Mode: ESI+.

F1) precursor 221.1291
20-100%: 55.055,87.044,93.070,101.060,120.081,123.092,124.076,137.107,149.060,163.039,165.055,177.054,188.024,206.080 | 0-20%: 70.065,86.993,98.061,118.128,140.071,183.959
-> Low-mass fragments fit 140.071 C7H10NO2+, 137.107 C8H13N2+, 124.076 C7H10NO+, 123.092 C7H11N2+, 120.081 C8H10N+, 101.060 C5H9O2+, 98.061 C5H8NO+, 93.070 C7H9+, 87.044 C4H7O2+, 70.065 C4H8N+, 55.055 C4H7+. Often a marker: 120.081 (phenylalanine immonium); isomers are possible. No confident formula. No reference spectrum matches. Retention 0.6 min.

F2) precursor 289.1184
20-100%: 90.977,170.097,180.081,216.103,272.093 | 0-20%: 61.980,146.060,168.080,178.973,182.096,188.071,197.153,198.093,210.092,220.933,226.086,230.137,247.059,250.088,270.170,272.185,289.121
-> Tentatively O=C(O)CCC1NC(C(=O)O)Cc2c1[nH]c1ccccc21 (C15H16N2O4, [M+H]+). Class: Harmala alkaloids. (p = 0.57). Retention 2.2 min.
Fragment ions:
m/z 146.060 C9H8NO+
m/z 168.080 C12H10N+
m/z 170.097 C12H12N+
m/z 180.081 C13H10N+
m/z 182.096 C13H12N+
m/z 188.071 C11H10NO2+
m/z 210.092 C14H12NO+
m/z 216.103 C13H14NO2+
m/z 226.086 C14H12NO2+
m/z 272.093 C15H14NO4+
m/z 289.121 precursor
Candidates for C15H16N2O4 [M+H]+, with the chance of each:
57% O=C(O)CCC1NC(C(=O)O)Cc2c1[nH]c1ccccc21
4% O=C(O)CCC1(C(=O)O)NCCc2c1[nH]c1ccccc21
39% not listed

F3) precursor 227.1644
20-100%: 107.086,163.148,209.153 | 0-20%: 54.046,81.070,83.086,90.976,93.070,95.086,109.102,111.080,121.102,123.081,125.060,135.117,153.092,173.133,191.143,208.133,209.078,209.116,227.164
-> Ion C13H23O3+, likely [M+H]+ of C13H22O3; structure open. (p = 0.90). Retention 3.1 min.
Fragment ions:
m/z 81.070 C6H9+
m/z 83.086 C6H11+
m/z 93.070 C7H9+
m/z 95.086 C7H11+
m/z 107.086 C8H11+
m/z 109.102 C8H13+
m/z 111.080 C7H11O+
m/z 121.102 C9H13+
m/z 123.081 C8H11O+
m/z 125.060 C7H9O2+
m/z 135.117 C10H15+
m/z 153.092 C9H13O2+
m/z 163.148 C12H19+
m/z 173.133 C13H17+
m/z 191.143 C13H19O+
m/z 227.164 precursor

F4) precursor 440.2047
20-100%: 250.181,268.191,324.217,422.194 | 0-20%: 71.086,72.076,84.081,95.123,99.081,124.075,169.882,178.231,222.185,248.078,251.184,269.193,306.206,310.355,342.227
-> Precursor loses H2O to 422.194, H3PO4 to 342.227. Low-mass fragments fit 99.081 C6H11O+, 84.081 C5H10N+, 71.086 C5H11+. No confident formula. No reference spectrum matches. Retention 3.3 min.

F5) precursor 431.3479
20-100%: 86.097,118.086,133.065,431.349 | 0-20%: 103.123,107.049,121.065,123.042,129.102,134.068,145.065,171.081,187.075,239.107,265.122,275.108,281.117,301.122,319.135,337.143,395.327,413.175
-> Precursor loses 2 H2O to 395.327. Tentative formulas, best first: C23H47N2O5+ (score 0.88, explains 64%). If right, neutral C23H46N2O5, [M+H]+. If C23H47N2O5+: fragments: 395.327 C23H43N2O3+, 187.075 C12H11O2+, 171.081 C12H11O+, 145.065 C10H9O+, 133.065 C9H9O+, 129.102 C6H13N2O+, 121.065 C8H9O+, 118.086 C5H12NO2+, 107.049 C7H7O+, 103.123 C5H15N2+, 86.097 C5H12N+. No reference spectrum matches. Retention 4.1 min.

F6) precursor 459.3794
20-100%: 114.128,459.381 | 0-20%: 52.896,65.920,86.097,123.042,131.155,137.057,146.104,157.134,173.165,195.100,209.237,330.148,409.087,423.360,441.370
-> Best ion formula, uncertain: C25H51N2O5+. This scan alone may not settle the call. (p = 0.87). Retention 4.2 min.
Fragment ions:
m/z 86.097 C5H12N+
m/z 114.128 C7H16N+
m/z 131.155 C7H19N2+
m/z 157.134 C8H17N2O+
m/z 173.165 C9H21N2O+
m/z 423.360 C25H47N2O3+
m/z 441.370 C25H49N2O4+
m/z 459.381 precursor

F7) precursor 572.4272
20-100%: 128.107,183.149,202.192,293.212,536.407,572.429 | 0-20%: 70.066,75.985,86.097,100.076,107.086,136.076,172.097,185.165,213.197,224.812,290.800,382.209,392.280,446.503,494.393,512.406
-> Precursor loses 2 H2O to 536.407, C2H4O2 to 512.406. Low-mass fragments fit 172.097 C8H14NO3+, 136.076 C8H10NO+, 128.107 C7H14NO+, 107.086 C8H11+, 100.076 C5H10NO+, 86.097 C5H12N+, 70.066 C4H8N+. Often a marker: 136.076 (tyrosine immonium), 86.097 (leucine or isoleucine immonium); isomers are possible. Tentative formulas, best first: C30H58N3O7+ (score 0.25, explains 83%). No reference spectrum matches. Retention 4.3 min.

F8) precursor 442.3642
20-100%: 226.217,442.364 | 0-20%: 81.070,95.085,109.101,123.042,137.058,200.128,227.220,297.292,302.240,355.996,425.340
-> Best ion formula, uncertain: C24H48N3O4+. (p = 0.66). Retention 4.6 min.
Fragment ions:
m/z 95.085 C7H11+
m/z 200.128 C10H18NO3+
m/z 226.217 C14H28NO+
m/z 442.364 precursor

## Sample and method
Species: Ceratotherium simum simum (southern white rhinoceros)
Instrument: Q Exactive
Preparation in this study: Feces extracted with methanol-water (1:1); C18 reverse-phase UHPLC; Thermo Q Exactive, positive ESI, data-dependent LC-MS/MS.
Material: feces
Extract: methanol-water (1:1)
Method: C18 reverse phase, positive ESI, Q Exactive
Latitude and longitude as deposited: 32.88 N, 117.23 W
Setting: zoo
Sex: female
Health: healthy
Title: SD Zoo - Rhino fecal samples 2019
Tags: Rhino, fecal
